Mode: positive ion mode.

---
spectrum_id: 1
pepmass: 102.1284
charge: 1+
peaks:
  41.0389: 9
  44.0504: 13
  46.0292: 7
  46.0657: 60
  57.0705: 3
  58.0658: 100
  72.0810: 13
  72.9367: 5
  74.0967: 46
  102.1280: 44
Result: [M+H]+ of C6H15N, probably Triethylamine, CCN(CC)CC. Likely class: Organonitrogen compounds.
Chance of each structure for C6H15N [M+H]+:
  Triethylamine, CCN(CC)CC 80%
  none of these 20%
Fragment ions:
  m/z 41.0389 C3H5+
  m/z 44.0504 C2H6N+
  m/z 46.0657 C2H8N+
  m/z 58.0658 C3H8N+
  m/z 72.0810 C4H10N+
  m/z 74.0967 C4H12N+
  m/z 102.1280 C6H16N+ (precursor)

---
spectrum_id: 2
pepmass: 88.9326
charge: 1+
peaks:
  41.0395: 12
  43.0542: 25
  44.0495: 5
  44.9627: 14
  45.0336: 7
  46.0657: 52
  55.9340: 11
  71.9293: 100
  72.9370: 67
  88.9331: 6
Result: Likely iron adduct ion: FeHO2+.

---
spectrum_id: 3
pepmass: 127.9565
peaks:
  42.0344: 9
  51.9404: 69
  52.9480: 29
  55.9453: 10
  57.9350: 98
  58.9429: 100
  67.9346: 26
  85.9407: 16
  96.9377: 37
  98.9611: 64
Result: Reads as inorganic or metal-containing ion.

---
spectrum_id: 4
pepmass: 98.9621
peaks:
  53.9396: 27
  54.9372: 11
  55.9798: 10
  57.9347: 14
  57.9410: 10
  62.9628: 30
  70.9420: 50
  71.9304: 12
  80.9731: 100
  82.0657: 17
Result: Reads as inorganic or metal-containing ion.

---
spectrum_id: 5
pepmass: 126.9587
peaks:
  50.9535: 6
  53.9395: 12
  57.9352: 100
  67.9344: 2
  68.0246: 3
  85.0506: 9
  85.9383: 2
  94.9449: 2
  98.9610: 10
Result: Reads as inorganic or metal-containing ion.

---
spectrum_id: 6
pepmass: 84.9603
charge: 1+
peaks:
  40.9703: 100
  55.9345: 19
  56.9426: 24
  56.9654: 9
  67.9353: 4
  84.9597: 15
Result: Reads as inorganic or metal-containing ion.

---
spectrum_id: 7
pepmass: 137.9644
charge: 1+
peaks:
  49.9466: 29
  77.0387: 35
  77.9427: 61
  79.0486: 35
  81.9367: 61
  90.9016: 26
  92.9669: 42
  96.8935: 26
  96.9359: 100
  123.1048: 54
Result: Reads as inorganic or metal-containing ion.

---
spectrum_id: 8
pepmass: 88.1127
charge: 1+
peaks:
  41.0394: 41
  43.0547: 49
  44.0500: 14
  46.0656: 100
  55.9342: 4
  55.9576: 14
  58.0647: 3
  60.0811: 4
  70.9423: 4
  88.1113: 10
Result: C5H14N+; most likely C5H13N as [M+H]+. No structure assigned. Likely class: Organonitrogen compounds.
Chance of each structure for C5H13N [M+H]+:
  N-ethylpropan-1-amine, CCCNCC 16%
  N,N-dimethylpropan-1-amine, CCCN(C)C 8%
  N-ethylpropan-2-amine, CCNC(C)C 4%
  methanidyl-methyl-propan-2-ylazanium, [CH2-][NH+](C)C(C)C 3%
  none of these 69%
Fragment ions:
  m/z 41.0394 C3H5+
  m/z 43.0547 C3H7+
  m/z 44.0500 C2H6N+
  m/z 46.0656 C2H8N+
  m/z 60.0811 C3H10N+
  m/z 88.1113 C5H14N+ (precursor)

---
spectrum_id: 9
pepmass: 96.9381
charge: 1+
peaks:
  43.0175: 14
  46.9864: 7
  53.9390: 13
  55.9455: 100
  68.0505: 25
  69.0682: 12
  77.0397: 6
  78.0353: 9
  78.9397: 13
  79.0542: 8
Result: Unknown.

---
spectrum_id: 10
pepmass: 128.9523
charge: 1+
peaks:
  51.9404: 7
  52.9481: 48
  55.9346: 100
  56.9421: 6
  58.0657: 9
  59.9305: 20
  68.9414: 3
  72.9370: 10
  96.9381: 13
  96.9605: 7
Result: Reads as inorganic or metal-containing ion.

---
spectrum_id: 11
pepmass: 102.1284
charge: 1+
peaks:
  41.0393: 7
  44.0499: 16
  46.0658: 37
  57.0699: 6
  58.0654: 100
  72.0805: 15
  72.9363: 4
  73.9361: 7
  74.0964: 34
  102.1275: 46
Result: [M+H]+ of C6H15N, probably Triethylamine, CCN(CC)CC. Likely class: Organonitrogen compounds.
Chance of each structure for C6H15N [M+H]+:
  Triethylamine, CCN(CC)CC 80%
  none of these 20%
Fragment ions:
  m/z 41.0393 C3H5+
  m/z 44.0499 C2H6N+
  m/z 46.0658 C2H8N+
  m/z 57.0699 C4H9+
  m/z 58.0654 C3H8N+
  m/z 72.0805 C4H10N+
  m/z 74.0964 C4H12N+
  m/z 102.1275 C6H16N+ (precursor)

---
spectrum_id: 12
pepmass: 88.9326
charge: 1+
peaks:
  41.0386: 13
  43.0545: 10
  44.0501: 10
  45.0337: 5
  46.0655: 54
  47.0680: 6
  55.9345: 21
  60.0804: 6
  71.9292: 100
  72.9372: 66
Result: Likely iron adduct ion: FeHO2+.

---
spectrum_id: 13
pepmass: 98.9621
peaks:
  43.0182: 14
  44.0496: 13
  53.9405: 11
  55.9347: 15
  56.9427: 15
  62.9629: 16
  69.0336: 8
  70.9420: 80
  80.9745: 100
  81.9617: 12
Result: Reads as inorganic or metal-containing ion.

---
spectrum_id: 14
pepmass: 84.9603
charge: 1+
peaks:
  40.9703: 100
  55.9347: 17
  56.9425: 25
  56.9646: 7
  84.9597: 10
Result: Reads as inorganic or metal-containing ion.

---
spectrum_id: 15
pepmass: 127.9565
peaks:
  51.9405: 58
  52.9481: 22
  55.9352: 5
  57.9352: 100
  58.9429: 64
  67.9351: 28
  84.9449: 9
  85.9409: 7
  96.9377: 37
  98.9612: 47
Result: Reads as inorganic or metal-containing ion.

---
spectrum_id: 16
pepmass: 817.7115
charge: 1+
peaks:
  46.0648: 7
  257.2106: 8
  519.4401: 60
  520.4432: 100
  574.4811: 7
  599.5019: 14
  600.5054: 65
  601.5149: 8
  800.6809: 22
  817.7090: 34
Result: Precursor loses NH3 to 800.6809. By mass alone: 46.0648 C2H8N+.

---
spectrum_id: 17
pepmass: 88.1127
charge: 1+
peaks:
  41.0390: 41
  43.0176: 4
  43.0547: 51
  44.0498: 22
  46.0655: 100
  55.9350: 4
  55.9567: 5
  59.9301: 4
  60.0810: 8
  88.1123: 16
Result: C5H14N+; most likely C5H13N as [M+H]+. No structure assigned. Likely class: Organonitrogen compounds.
Chance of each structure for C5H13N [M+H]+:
  N-ethylpropan-1-amine, CCCNCC 16%
  N,N-dimethylpropan-1-amine, CCCN(C)C 8%
  N-ethylpropan-2-amine, CCNC(C)C 4%
  methanidyl-methyl-propan-2-ylazanium, [CH2-][NH+](C)C(C)C 3%
  none of these 69%
Fragment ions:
  m/z 41.0390 C3H5+
  m/z 43.0547 C3H7+
  m/z 44.0498 C2H6N+
  m/z 46.0655 C2H8N+
  m/z 60.0810 C3H10N+
  m/z 88.1123 C5H14N+ (precursor)

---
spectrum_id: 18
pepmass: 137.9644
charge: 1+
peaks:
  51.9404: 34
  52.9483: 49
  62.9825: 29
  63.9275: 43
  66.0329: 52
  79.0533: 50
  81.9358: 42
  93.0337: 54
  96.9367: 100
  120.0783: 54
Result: Reads as inorganic or metal-containing ion.

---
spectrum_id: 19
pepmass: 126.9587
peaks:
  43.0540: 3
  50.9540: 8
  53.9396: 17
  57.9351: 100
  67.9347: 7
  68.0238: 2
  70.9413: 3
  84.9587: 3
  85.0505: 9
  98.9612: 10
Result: Reads as inorganic or metal-containing ion.

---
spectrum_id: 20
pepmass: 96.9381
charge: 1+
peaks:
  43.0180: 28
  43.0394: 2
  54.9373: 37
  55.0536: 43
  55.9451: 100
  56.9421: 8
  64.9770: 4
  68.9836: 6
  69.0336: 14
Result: Reads as inorganic or metal-containing ion.

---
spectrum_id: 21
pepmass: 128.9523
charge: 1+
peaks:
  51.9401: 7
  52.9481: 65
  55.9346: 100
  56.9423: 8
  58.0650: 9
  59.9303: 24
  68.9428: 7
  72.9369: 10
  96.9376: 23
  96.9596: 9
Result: Reads as inorganic or metal-containing ion.

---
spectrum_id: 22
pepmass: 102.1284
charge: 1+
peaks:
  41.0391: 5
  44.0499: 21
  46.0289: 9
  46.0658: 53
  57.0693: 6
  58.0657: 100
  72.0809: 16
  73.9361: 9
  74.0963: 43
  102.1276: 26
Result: [M+H]+ of C6H15N, probably Triethylamine, CCN(CC)CC. Likely class: Organonitrogen compounds.
Chance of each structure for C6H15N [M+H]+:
  Triethylamine, CCN(CC)CC 80%
  none of these 20%
Fragment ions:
  m/z 41.0391 C3H5+
  m/z 44.0499 C2H6N+
  m/z 46.0658 C2H8N+
  m/z 57.0693 C4H9+
  m/z 58.0657 C3H8N+
  m/z 72.0809 C4H10N+
  m/z 74.0963 C4H12N+
  m/z 102.1276 C6H16N+ (precursor)

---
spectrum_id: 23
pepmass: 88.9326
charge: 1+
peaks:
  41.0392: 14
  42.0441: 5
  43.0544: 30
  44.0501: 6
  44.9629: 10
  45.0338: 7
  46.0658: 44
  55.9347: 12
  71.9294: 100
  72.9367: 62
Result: Likely iron adduct ion: FeHO2+.

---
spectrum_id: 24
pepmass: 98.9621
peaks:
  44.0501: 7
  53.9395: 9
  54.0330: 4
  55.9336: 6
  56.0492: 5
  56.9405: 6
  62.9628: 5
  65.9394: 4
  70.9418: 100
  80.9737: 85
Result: Reads as inorganic or metal-containing ion.

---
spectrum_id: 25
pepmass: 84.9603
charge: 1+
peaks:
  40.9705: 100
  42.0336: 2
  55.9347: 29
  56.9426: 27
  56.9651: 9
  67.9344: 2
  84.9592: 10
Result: Reads as inorganic or metal-containing ion.

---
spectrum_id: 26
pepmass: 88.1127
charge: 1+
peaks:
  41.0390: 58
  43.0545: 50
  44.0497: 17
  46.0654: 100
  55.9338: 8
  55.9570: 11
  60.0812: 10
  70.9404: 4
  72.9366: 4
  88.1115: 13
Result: C5H14N+; most likely C5H13N as [M+H]+. No structure assigned. Likely class: Organonitrogen compounds.
Chance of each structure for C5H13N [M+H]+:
  N-ethylpropan-1-amine, CCCNCC 16%
  N,N-dimethylpropan-1-amine, CCCN(C)C 8%
  N-ethylpropan-2-amine, CCNC(C)C 4%
  methanidyl-methyl-propan-2-ylazanium, [CH2-][NH+](C)C(C)C 3%
  none of these 69%
Fragment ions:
  m/z 41.0390 C3H5+
  m/z 43.0545 C3H7+
  m/z 44.0497 C2H6N+
  m/z 46.0654 C2H8N+
  m/z 60.0812 C3H10N+
  m/z 88.1115 C5H14N+ (precursor)

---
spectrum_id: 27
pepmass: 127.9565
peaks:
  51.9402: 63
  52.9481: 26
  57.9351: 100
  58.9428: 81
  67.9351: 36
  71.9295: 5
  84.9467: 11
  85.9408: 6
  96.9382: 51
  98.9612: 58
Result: Reads as inorganic or metal-containing ion.

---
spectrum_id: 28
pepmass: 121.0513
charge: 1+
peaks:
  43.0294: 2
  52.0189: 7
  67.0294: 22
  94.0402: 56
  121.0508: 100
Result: [M+H]+ of C5H4N4, probably Purine, c1ncc2nc[nH]c2n1.
Chance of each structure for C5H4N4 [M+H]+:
  Purine, c1ncc2nc[nH]c2n1 86%
  none of these 14%
Fragment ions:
  m/z 52.0189 C3H2N+
  m/z 67.0294 C3H3N2+
  m/z 94.0402 C4H4N3+
  m/z 121.0508 C5H5N4+ (precursor)

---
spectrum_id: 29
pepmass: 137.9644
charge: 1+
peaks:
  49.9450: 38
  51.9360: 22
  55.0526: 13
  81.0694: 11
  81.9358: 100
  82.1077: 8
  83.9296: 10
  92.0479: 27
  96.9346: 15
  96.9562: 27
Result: Reads as inorganic or metal-containing ion.

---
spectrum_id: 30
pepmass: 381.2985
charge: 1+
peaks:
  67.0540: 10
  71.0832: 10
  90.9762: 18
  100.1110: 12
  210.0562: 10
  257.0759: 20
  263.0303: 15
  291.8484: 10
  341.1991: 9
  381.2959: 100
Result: Ion formula probably C21H42NaO4+. This spectrum alone may not be enough to confirm it.

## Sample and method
Species: Homo sapiens
Mass spectrometer: 6545 Q-TOF LC/MS
Study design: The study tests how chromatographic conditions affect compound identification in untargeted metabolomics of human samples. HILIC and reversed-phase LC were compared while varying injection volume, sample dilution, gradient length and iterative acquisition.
Dose: 30 uL injection
Title: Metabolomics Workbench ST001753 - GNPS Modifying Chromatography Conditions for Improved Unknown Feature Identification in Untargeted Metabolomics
